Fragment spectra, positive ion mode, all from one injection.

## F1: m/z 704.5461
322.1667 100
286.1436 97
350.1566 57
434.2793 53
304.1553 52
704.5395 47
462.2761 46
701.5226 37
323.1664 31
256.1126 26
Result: Ion formula probably C42H74NO7+. A better scan would help confirm this. Retention 10.2 min.
Assigned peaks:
- 704.5395 precursor
- 323.1664 C21H23O3+
- 322.1667 C17H24NO5+
- 304.1553 C17H22NO4+
- 286.1436 C17H20NO3+
- 256.1126 C19H14N+

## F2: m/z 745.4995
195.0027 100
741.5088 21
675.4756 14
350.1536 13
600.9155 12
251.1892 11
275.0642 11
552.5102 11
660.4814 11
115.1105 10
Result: Ion formula probably C38H75NaO10P+. Retention 10.2 min.
Assigned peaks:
- 195.0027 C3H9NaO6P+

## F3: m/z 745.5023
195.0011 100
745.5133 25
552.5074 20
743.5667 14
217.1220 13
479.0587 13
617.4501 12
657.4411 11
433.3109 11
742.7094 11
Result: Ion formula probably C38H75NaO10P+. Retention 10.3 min.
Assigned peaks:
- 433.3109 C23H46O5P+
- 217.1220 C14H17O2+

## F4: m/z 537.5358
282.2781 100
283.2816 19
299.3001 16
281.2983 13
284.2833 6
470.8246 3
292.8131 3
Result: C34H69N2O2+; most likely C34H68N2O2 as [M+H]+. No structure assigned. A better scan would help confirm this. Retention 10.4 min.
Assigned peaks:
- 282.2781 C18H36NO+
Ranked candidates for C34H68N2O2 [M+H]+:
- N-[2-(hexadecanoylamino)ethyl]hexadecanamide, CCCCCCCCCCCCCCCC(=O)NCCNC(=O)CCCCCCCCCCCCCCC: 0.45
- other: 0.55

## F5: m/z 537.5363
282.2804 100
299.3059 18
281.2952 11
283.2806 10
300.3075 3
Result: Tentatively N-[2-(hexadecanoylamino)ethyl]hexadecanamide, CCCCCCCCCCCCCCCC(=O)NCCNC(=O)CCCCCCCCCCCCCCC or a related isomer (C34H68N2O2, [M+H]+). Likely class: Fatty Acyls. Retention 10.4 min.
Assigned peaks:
- 299.3059 C18H39N2O+
- 282.2804 C18H36NO+
- 281.2952 C18H37N2+
Ranked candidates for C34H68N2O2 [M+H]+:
- N-[2-(hexadecanoylamino)ethyl]hexadecanamide, CCCCCCCCCCCCCCCC(=O)NCCNC(=O)CCCCCCCCCCCCCCC: 0.67
- other: 0.33

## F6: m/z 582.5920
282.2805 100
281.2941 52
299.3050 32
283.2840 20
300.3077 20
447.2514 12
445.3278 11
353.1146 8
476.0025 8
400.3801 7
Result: Tentatively N-[2-(hexadecanoylamino)ethyl]octadecanamide, CCCCCCCCCCCCCCCCCC(=O)NCCNC(=O)CCCCCCCCCCCCCCC or a related isomer (C36H72N2O2, [M+NH4]+). A better scan would help confirm this. Retention 10.5 min.
Assigned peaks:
- 299.3050 C18H39N2O+
- 282.2805 C18H36NO+
- 281.2941 C18H37N2+
Ranked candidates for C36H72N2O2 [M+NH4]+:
- N-[2-(hexadecanoylamino)ethyl]octadecanamide, CCCCCCCCCCCCCCCCCC(=O)NCCNC(=O)CCCCCCCCCCCCCCC: 0.67
- other: 0.33

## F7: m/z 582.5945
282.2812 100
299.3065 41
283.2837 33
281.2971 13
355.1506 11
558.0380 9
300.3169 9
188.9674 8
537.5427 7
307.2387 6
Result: Ion formula probably C36H76N3O2+. A better scan would help confirm this. Retention 10.5 min.
Assigned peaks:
- 299.3065 C18H39N2O+
- 282.2812 C18H36NO+
- 281.2971 C18H37N2+
Ranked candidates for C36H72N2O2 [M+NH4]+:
- N-[2-(hexadecanoylamino)ethyl]octadecanamide, CCCCCCCCCCCCCCCCCC(=O)NCCNC(=O)CCCCCCCCCCCCCCC: 0.30
- other: 0.70

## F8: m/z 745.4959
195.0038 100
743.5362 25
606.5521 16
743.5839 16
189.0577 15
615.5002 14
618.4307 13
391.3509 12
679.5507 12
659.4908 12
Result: Ion formula probably C38H75NaO10P+. Retention 10.6 min.
Assigned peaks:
- 195.0038 C3H9NaO6P+

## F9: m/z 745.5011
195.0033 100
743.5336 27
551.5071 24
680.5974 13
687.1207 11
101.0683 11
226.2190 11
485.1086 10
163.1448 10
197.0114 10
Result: Ion formula probably C38H75NaO10P+. Retention 10.7 min.
Assigned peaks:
- 551.5071 C35H67O4+
- 195.0033 C3H9NaO6P+

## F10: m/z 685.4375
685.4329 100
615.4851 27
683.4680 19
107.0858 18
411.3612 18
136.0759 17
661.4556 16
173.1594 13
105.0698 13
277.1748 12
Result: Fragments with one fitting formula: 107.0858 C8H11+, 105.0698 C8H9+. Retention 10.7 min.

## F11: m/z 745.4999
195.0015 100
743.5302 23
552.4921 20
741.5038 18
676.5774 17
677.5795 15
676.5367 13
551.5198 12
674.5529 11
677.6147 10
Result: Ion formula probably C38H75NaO10P+. Retention 10.7 min.
Assigned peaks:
- 195.0015 C3H9NaO6P+

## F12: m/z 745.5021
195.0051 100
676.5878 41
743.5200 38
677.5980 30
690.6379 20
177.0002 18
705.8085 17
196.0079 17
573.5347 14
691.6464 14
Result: Ion formula probably C38H75NaO10P+. A better scan would help confirm this. Retention 10.8 min.

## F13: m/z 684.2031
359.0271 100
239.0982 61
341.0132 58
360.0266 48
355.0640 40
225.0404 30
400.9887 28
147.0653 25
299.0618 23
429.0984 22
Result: Reads as siloxane background ion. Retention 10.8 min.

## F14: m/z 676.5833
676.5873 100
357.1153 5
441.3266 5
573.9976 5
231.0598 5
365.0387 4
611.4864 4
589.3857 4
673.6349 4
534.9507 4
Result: Composition C40H79NNaO5+; not identified further. Another ion of the same compound would help confirm this. Retention 10.8 min.

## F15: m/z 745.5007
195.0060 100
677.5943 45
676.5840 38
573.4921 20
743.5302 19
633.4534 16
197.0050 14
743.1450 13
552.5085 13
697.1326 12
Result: Ion formula probably C40H74O10P+. Retention 11.0 min.

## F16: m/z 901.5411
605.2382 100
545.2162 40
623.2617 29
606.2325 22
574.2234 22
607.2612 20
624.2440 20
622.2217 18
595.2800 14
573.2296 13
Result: C55H73N4O7+; most likely C55H72N4O7 as [M+H]+. No structure assigned. Likely class: Tetrapyrroles and derivatives. A better scan would help confirm this. Retention 11.2 min.
Assigned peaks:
- 623.2617 C36H37N3O7+•
- 607.2612 C37H37NO7+•
- 606.2325 C36H34N2O7+•
- 605.2382 C35H33N4O6+
- 574.2234 C36H32NO6+
- 573.2296 C37H33O6+
Ranked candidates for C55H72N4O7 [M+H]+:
- C=Cc1c(C)c2cc3nc(c4c5[nH]c(cc6nc(cc1[nH]2)C(C=O)=C6CC)c(C)c5C(=O)C4(O)C(=O)OC)C(CCC(=O)OCC=C(C)CCCC(C)CCCC(C)CCCC(C)C)C3C: 0.37
- other: 0.63

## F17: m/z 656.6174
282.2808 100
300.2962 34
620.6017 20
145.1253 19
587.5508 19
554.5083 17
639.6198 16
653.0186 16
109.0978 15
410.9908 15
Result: Probably Cer 40:0;O4, C40H81NO5, as [M+H]+. Some main peaks are unassigned, so the spectrum may be mixed. Retention 11.4 min.

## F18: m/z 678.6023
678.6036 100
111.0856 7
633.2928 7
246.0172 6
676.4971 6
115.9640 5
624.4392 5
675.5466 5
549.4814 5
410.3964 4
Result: Composition C40H81NNaO5+; not identified further. Another ion of the same compound would help confirm this. Retention 11.4 min.

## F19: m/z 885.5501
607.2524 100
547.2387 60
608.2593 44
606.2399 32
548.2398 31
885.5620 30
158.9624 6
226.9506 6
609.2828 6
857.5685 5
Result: C55H73N4O6+; most likely C55H72N4O6 as [M+H]+. No structure assigned. Retention 11.5 min.
Assigned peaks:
- 885.5620 precursor
- 608.2593 C35H36N4O6+•
- 607.2524 C35H35N4O6+
- 548.2398 C35H34NO5+
- 547.2387 C33H31N4O4+
Ranked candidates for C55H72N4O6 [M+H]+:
- C=CC1=C(C)C2=NC1=CC1=NC(=C(CC)C1=CO)C=c1[nH]c3c(c1C)C(=O)C(C(=O)OC)C=3C1=NC(=C2)C(C)C1CCC(=O)OCC=C(C)CCCC(C)CCCC(C)CCCC(C)C: 0.30
- C=CC1=C(C)C2=NC1=CC1=NC(=CC3=NC4=C(C5=NC(=C2)C(C)C5CCC(=O)OCC=C(C)CCCC(C)CCCC(C)CCCC(C)C)C(O)(C(=O)OC)C(=O)C4=C3C)C(CC)=C1C: 0.07
- C=CC1=C2C=C3N=C(C=c4[nH]c5c(c4C)C(=O)C(C(=O)OC)C=5C4=NC(=CC(=N2)C1=CO)C(C)C4CCC(=O)OCC=C(C)CCCC(C)CCCC(C)CCCC(C)C)C(CC)=C3C: 0.04
- other: 0.59

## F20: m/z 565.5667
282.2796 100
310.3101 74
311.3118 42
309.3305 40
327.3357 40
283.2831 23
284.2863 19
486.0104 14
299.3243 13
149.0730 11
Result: Ion formula probably C36H73N2O2+. Retention 11.5 min.
Assigned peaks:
- 327.3357 C20H43N2O+
- 310.3101 C20H40NO+
- 282.2796 C18H36NO+
Ranked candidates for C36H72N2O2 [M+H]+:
- N-[2-(hexadecanoylamino)ethyl]octadecanamide, CCCCCCCCCCCCCCCCCC(=O)NCCNC(=O)CCCCCCCCCCCCCCC: 0.18
- N-[4-(hexadecanoylamino)butyl]hexadecanamide, CCCCCCCCCCCCCCCC(=O)NCCCCNC(=O)CCCCCCCCCCCCCCC: 0.14
- other: 0.68

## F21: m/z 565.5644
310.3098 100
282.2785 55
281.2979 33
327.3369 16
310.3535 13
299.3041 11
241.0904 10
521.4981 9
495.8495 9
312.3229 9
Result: [M+H]+ of C36H72N2O2; probably N-[2-(hexadecanoylamino)ethyl]octadecanamide, CCCCCCCCCCCCCCCCCC(=O)NCCNC(=O)CCCCCCCCCCCCCCC or a near isomer. A better scan would help confirm this. Retention 11.5 min.
Assigned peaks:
- 327.3369 C20H43N2O+
- 310.3098 C20H40NO+
- 299.3041 C18H39N2O+
- 282.2785 C18H36NO+
Ranked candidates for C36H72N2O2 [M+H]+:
- N-[2-(hexadecanoylamino)ethyl]octadecanamide, CCCCCCCCCCCCCCCCCC(=O)NCCNC(=O)CCCCCCCCCCCCCCC: 0.74
- other: 0.26

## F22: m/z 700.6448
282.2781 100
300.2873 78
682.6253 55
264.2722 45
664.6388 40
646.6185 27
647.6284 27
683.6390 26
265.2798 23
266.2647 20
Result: Ion formula probably C42H86NO6+. Retention 11.6 min.

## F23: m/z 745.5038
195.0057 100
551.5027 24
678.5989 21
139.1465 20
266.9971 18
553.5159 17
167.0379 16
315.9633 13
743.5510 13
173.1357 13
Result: Ion formula probably C38H75NaO10P+. A better scan would help confirm this. Retention 11.6 min.

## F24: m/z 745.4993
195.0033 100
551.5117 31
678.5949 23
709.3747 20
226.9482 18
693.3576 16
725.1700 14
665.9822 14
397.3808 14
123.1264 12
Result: Ion formula probably C38H75NaO10P+. Retention 11.7 min.

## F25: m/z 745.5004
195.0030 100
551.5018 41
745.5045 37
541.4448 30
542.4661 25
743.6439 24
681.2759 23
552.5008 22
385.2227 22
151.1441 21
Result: Ion formula probably C38H75NaO10P+. Retention 11.7 min.
Assigned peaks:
- 745.5045 precursor
- 195.0030 C3H9NaO6P+

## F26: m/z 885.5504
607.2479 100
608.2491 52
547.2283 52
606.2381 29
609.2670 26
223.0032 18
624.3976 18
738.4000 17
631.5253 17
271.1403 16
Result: Ion formula probably C55H73N4O6+. Likely class: Tetrapyrroles and derivatives. Retention 11.8 min.
Assigned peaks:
- 738.4000 C48H54N2O5+•
- 609.2670 C35H37N4O6+
- 271.1403 C11H19N4O4+
Ranked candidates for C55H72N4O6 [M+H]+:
- Pheophytin-b, C=Cc1c(C)c2cc3nc(c4c5[nH]c(cc6nc(cc1[nH]2)C(C=O)=C6CC)c(C)c5C(=O)C4C(=O)OC)C(CCC(=O)OCC=C(C)CCCC(C)CCCC(C)CCCC(C)C)C3C: 0.20
- C=CC1=C(C)c2cc3[nH]c(c4c5nc(cc6[nH]c(cc1n2)c(C=O)c6CC)C(C)=C5C(=O)C4C(=O)OC)C(CCC(=O)OCC=C(C)CCCC(C)CCCC(C)CCCC(C)C)C3C: 0.07
- C=Cc1c(C=O)c2cc3nc(c4c5[nH]c(cc6nc(cc1[nH]2)C(C)=C6CC)c(C)c5C(=O)C4C(=O)OC)C(CCC(=O)OCC=C(C)CCCC(C)CCCC(C)CCCC(C)C)C3C: 0.04
- other: 0.69

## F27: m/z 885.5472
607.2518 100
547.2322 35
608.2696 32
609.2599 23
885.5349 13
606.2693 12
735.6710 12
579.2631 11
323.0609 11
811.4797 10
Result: Ion formula probably C55H73N4O6+. Retention 11.8 min.
Assigned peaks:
- 811.4797 C51H63N4O5+
- 607.2518 C35H35N4O6+
- 606.2693 C37H38N2O6+•
- 579.2631 C34H35N4O5+
- 547.2322 C33H31N4O4+
Ranked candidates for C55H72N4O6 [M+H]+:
- Pheophytin-b, C=Cc1c(C)c2cc3nc(c4c5[nH]c(cc6nc(cc1[nH]2)C(C=O)=C6CC)c(C)c5C(=O)C4C(=O)OC)C(CCC(=O)OCC=C(C)CCCC(C)CCCC(C)CCCC(C)C)C3C: 0.20
- C=CC1=C(C)c2cc3[nH]c(c4c5nc(cc6[nH]c(cc1n2)c(C=O)c6CC)C(C)=C5C(=O)C4C(=O)OC)C(CCC(=O)OCC=C(C)CCCC(C)CCCC(C)CCCC(C)C)C3C: 0.08
- C=Cc1c(C=O)c2cc3nc(c4c5[nH]c(cc6nc(cc1[nH]2)C(C)=C6CC)c(C)c5C(=O)C4C(=O)OC)C(CCC(=O)OCC=C(C)CCCC(C)CCCC(C)CCCC(C)C)C3C: 0.04
- CCC1=C(C)c2cc3[nH]c(cc4nc(c5c6[nH]c(cc1n2)c(C)c6C(O)=C5C(=O)OC)C(CCC(=O)OCC=C(C)CCCC(C)CCCC(C)CCCC(C)C)=C4C)c(C)c3C(C)=O: 0.03
- C=CC1=C(C)c2cc3[nH]c(c4c5[nH]c(cc6nc(cc1n2)C(C=O)=C6CC)c(C)c5C(O)=C4C(=O)OC)C(CCC(=O)OCC=C(C)CCCC(C)CCCC(C)CCCC(C)C)C3C: 0.03
- other: 0.62

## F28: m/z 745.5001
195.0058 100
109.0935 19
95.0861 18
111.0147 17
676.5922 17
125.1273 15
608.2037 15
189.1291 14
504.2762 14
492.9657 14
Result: Ion formula probably C38H75NaO10P+. Retention 11.8 min.

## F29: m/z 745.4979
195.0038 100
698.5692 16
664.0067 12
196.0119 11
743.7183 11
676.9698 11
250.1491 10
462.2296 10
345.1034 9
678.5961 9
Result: Ion formula probably C38H75NaO10P+. Retention 11.8 min.
Assigned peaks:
- 195.0038 C3H9NaO6P+

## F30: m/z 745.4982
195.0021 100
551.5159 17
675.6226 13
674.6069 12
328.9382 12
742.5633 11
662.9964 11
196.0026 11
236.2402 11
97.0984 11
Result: Ion formula probably C38H75NaO10P+. Retention 12.0 min.
Assigned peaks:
- 195.0021 C3H9NaO6P+

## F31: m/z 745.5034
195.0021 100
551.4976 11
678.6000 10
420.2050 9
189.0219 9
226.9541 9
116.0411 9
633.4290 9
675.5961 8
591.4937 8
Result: Ion formula probably C38H75NaO10P+. Retention 12.0 min.
Assigned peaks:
- 195.0021 C3H9NaO6P+

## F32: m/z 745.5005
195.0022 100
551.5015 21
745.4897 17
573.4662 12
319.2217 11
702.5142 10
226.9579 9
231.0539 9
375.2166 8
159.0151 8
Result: Ion formula probably C38H75NaO10P+. Retention 12.1 min.
Assigned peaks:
- 195.0022 C3H9NaO6P+

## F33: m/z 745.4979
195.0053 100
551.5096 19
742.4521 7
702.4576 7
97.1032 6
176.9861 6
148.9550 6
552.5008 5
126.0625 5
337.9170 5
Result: C38H75NaO10P+; most likely C38H75O10P as [M+Na]+. No structure assigned. Likely class: Glycerophospholipids. Retention 12.1 min.

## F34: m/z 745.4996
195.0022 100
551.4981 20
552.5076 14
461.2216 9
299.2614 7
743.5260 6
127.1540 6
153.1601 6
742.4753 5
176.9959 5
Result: C38H75NaO10P+; most likely C38H75O10P as [M+Na]+. No structure assigned. Retention 12.1 min.
Assigned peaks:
- 195.0022 C3H9NaO6P+

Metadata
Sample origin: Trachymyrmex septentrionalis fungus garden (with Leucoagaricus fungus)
MS platform: maXis
Setting: North Carolina (colony collection site)
Latitude and longitude as deposited: 34.58 N, 78.45 W
Extract: dichloromethane-methanol 2:1
Health: healthy
Material: fungus garden
Method: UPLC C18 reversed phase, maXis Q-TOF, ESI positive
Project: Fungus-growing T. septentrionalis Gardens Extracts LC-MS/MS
